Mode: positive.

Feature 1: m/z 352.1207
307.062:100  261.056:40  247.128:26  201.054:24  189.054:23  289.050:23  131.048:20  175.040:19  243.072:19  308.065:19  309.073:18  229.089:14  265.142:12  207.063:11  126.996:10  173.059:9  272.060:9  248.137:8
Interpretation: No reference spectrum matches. Formula: undetermined. Precursor loses C2H7N to 307.062, C3H9NO2 to 261.056. It comes off at 2.7 min.

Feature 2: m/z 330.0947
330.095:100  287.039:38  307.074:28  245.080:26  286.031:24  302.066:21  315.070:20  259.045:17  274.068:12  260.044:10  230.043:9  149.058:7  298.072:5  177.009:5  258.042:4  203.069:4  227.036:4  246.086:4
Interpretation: Tentative composition C17H16NO6+. A better scan would help confirm this. It comes off at 3.0 min.
Peaks: 330.095 = C17H16NO6+ (precursor); 302.066 = C15H12NO6+ (C2H4 lost); 286.031 = C14H8NO6+ (C3H8 lost); 274.068 = C14H12NO5+ (C3H4O lost); 245.080 = C14H13O4+ (C3H3NO2 lost); 230.043 = C12H8NO4+; 203.069 = C12H11O3+; 149.058 = C9H9O2+

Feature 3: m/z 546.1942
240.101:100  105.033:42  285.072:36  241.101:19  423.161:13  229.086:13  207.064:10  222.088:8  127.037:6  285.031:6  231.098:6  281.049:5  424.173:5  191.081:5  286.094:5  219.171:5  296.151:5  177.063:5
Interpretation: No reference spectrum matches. Ranked ion formulas (unconfirmed): C25H33NNaO11+ 0.12. It comes off at 2.8 min.

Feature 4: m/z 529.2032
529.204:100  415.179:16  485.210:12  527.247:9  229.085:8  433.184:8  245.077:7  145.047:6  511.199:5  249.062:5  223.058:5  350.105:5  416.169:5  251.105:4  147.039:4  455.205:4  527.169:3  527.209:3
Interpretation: Tentative composition C26H34NaO10+. A better scan would help confirm this. It comes off at 2.3 min.

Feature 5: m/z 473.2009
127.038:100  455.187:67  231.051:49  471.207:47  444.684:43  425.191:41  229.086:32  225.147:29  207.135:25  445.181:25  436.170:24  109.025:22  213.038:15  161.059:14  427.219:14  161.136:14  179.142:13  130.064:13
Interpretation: Tentative composition C22H33O11+. It comes off at 2.7 min.
Peaks: 455.187 = C22H31O10+ (H2O lost); 229.086 = C14H13O3+; 225.147 = C13H21O3+; 213.038 = C9H9O6+; 207.135 = C13H19O2+; 179.142 = C12H19O+; 161.059 = C10H9O2+; 127.038 = C6H7O3+

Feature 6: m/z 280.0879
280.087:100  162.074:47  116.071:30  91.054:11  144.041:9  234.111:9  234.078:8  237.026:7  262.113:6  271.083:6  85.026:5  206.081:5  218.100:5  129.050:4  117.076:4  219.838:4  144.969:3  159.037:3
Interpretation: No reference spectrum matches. Formula: undetermined. It comes off at 2.9 min.

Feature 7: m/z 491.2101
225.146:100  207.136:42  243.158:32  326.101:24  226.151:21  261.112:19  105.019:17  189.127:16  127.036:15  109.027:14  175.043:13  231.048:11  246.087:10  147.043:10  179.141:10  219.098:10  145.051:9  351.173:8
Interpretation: Tentative composition C22H35O12+. It comes off at 2.7 min.
Peaks: 243.158 = C13H23O4+; 231.048 = C9H11O7+; 225.146 = C13H21O3+; 219.098 = C13H15O3+; 207.136 = C13H19O2+; 189.127 = C13H17O+; 179.141 = C12H19O+; 147.043 = C9H7O2+; 109.027 = C6H5O2+

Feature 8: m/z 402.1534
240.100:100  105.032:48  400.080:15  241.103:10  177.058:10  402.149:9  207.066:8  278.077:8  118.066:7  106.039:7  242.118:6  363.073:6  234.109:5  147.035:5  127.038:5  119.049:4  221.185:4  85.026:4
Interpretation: Tentative composition C21H24NO7+. A better scan would help confirm this. It comes off at 2.4 min.
Peaks: 402.149 = C21H24NO7+ (precursor); 240.100 = C15H14NO2+; 234.109 = C13H16NO3+; 127.038 = C6H7O3+; 119.049 = C8H7O+; 105.032 = C7H5O+

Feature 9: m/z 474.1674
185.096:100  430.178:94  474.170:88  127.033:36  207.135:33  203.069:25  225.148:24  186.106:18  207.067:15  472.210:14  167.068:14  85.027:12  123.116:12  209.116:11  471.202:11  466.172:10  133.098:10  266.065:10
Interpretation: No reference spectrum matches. Formula: undetermined. Fragments with one fitting formula: 123.116 C9H15+. It comes off at 2.3 min.

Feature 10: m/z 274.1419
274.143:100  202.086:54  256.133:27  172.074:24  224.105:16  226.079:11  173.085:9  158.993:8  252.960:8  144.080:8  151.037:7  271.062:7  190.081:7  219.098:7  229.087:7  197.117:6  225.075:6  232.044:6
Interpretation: Tentative composition C16H20NO3+. A better scan would help confirm this. It comes off at 2.6 min.

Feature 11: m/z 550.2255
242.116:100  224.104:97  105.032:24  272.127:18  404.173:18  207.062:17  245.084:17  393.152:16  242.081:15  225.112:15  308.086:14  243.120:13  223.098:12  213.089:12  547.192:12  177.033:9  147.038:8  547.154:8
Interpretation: Tentative composition C27H36NO11+. A better scan would help confirm this. It comes off at 2.6 min.
Peaks: 393.152 = C20H25O8+; 272.127 = C16H18NO3+; 245.084 = C7H17O9+; 242.116 = C15H16NO2+; 242.081 = C14H12NO3+; 224.104 = C15H14NO+; 213.089 = C14H13O2+; 207.062 = C11H11O4+; 105.032 = C7H5O+

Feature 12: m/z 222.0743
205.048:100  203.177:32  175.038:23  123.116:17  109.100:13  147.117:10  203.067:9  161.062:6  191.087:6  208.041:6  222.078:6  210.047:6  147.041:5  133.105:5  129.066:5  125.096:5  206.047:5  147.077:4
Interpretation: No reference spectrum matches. Formula: undetermined. It comes off at 2.5 min.

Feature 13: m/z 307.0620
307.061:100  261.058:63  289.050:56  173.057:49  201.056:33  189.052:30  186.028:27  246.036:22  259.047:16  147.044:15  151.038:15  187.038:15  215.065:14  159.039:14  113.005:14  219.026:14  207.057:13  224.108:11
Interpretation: Ion C15H15O5S+, likely [M+H]+ of C15H14O5S; structure open. A better scan would help confirm this. It comes off at 2.7 min.
Peaks: 307.061 = C15H15O5S+ (precursor); 289.050 = C15H13O4S+ (H2O lost); 261.058 = C14H13O3S+ (CH2O2 lost); 219.026 = C11H7O5+ (C4H8S lost); 189.052 = C11H9O3+; 187.038 = C11H7O3+; 173.057 = C11H9O2+; 151.038 = C8H7O3+; 147.044 = C9H7O2+; 113.005 = C5H5OS+

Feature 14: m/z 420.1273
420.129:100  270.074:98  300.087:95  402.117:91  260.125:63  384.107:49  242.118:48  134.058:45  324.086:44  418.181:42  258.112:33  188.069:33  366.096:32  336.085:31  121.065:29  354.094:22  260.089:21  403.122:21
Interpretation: Tentative composition C20H22NO9+. A better scan would help confirm this. It comes off at 2.3 min.
Peaks: 420.129 = C20H22NO9+ (precursor); 402.117 = C20H20NO8+ (H2O lost); 384.107 = C20H18NO7+ (2 H2O lost); 366.096 = C20H16NO6+ (3 H2O lost); 354.094 = C19H16NO6+ (CH6O3 lost); 336.085 = C19H14NO5+ (CH8O4 lost); 324.086 = C18H14NO5+ (C2H8O4 lost); 300.087 = C16H14NO5+; 270.074 = C15H12NO4+; 260.125 = C15H18NO3+; 260.089 = C14H14NO4+; 258.112 = C15H16NO3+; 188.069 = C11H10NO2+; 134.058 = C8H8NO+; 121.065 = C8H9O+

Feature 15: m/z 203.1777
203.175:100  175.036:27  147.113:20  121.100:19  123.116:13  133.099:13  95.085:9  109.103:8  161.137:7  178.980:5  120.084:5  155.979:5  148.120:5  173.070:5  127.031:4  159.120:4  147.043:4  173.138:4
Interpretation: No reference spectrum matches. Formula: undetermined. Precursor loses C4H8 to 147.113. Fragments with one fitting formula: 123.116 C9H15+, 121.100 C9H13+, 95.085 C7H11+. It comes off at 2.5 min.

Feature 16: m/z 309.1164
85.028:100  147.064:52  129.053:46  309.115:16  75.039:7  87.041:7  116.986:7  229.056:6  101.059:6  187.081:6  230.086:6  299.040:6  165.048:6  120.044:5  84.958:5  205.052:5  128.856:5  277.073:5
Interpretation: Tentative composition C12H21O9+. It comes off at 2.9 min.
Peaks: 309.115 = C12H21O9+ (precursor); 147.064 = C6H11O4+; 129.053 = C6H9O3+; 101.059 = C5H9O2+; 85.028 = C4H5O2+
Possible structures for C12H22O10 [M+H-H2O]+ (probability): Neohesperidose, CC1OC(OC2C(O)OC(CO)C(O)C2O)C(O)C(O)C1O 0.24; other 0.76

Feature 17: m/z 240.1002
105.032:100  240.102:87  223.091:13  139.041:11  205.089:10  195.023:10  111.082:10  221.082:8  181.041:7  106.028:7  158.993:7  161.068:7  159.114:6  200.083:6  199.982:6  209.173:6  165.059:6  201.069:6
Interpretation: Ion C15H14NO2+, likely [M+H]+ of C15H13NO2; structure open. A better scan would help confirm this. It comes off at 2.6 min.
Peaks: 240.102 = C15H14NO2+ (precursor); 106.028 = C6H4NO+; 105.032 = C7H5O+

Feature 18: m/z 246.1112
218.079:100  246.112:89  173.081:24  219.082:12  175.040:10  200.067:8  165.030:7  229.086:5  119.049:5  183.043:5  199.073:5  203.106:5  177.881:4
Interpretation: Tentative composition C14H16NO3+. It comes off at 2.7 min.
Peaks: 246.112 = C14H16NO3+ (precursor); 218.079 = C12H12NO3+ (C2H4 lost); 203.106 = C13H15O2+ (HNCO lost); 200.067 = C12H10NO2+ (C2H6O lost); 199.073 = C13H11O2+ (CH5NO lost); 183.043 = C12H7O2+ (C2H9NO lost); 119.049 = C8H7O+

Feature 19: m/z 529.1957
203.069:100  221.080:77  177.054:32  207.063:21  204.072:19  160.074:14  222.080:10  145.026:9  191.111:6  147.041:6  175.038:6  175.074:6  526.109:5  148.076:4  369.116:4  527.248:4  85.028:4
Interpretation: Tentative composition C24H33O13+. It comes off at 2.4 min.
Peaks: 369.116 = C17H21O9+; 221.080 = C12H13O4+; 207.063 = C11H11O4+; 203.069 = C12H11O3+; 177.054 = C10H9O3+; 175.074 = C11H11O2+; 175.038 = C10H7O3+; 145.026 = C9H5O2+; 85.028 = C4H5O2+

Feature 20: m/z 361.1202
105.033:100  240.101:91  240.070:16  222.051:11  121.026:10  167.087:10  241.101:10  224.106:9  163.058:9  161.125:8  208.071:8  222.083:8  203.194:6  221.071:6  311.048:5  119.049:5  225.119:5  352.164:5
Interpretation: Ion C18H21N2O4S+, likely [M+H]+ of C18H20N2O4S; structure open. A better scan would help confirm this. It comes off at 2.4 min.
Peaks: 241.101 = C16H17S+; 225.119 = C11H17N2O3+; 224.106 = C15H14NO+; 222.051 = C14H8NO2+; 167.087 = C10H15S+; 121.026 = C7H5O2+; 119.049 = C8H7O+; 105.033 = C7H5O+

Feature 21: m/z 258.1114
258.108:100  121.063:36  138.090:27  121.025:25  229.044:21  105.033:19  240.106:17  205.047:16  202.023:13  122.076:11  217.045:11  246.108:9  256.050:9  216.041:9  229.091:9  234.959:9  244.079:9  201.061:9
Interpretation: Tentative composition C15H16NO3+. A better scan would help confirm this. It comes off at 2.3 min.

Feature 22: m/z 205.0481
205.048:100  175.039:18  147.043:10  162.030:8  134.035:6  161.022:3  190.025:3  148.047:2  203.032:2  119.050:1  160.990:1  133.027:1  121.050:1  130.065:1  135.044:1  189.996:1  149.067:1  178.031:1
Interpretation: Tentative composition C11H9O4+. A better scan would help confirm this. It comes off at 2.4 min.
Peaks: 205.048 = C11H9O4+ (precursor); 161.022 = C9H5O3+ (C2H4O lost); 147.043 = C9H7O2+ (C2H2O2 lost); 135.044 = C8H7O2+ (C3H2O2 lost); 133.027 = C8H5O2+ (C3H4O2 lost)

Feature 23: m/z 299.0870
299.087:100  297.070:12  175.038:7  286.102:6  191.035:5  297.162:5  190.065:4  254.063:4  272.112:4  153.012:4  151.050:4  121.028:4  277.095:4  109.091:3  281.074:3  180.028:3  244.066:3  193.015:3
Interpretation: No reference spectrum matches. Formula: undetermined. Precursor loses H2O to 281.074, CH3NO to 254.063. It comes off at 3.0 min.

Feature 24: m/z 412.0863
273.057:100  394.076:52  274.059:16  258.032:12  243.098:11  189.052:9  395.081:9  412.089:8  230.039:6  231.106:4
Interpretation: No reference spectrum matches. Ranked ion formulas (unconfirmed): C18H17ClF2N3O4+ 0.88. The first would be C18H16ClF2N3O4 as [M+H]+. If C18H17ClF2N3O4+: main product ions: 394.076 C18H15ClF2N3O3+, 189.052 C11H9O3+. It comes off at 2.8 min.

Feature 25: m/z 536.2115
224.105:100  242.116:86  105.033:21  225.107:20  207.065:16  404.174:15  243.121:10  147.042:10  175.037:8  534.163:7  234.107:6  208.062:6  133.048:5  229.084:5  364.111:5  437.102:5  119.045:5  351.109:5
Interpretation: Tentative composition C26H34NO11+. It comes off at 2.6 min.
Peaks: 437.102 = C20H21O11+ (C6H13N lost); 242.116 = C15H16NO2+; 229.084 = C14H13O3+; 224.105 = C15H14NO+; 175.037 = C10H7O3+; 147.042 = C9H7O2+; 133.048 = C5H9O4+; 105.033 = C7H5O+

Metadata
Sample origin: Citrus sinensis
Instrument: maXis 4G
Preparation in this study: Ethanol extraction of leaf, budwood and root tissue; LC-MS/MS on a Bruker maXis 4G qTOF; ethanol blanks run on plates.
Sample metadata: setting: orchard grove; disease rating: 2.5; extract: ethanol; material: Roots; genotype: rootstock Sour Orange; strain: Parson Brown scion; health: Survivor
Data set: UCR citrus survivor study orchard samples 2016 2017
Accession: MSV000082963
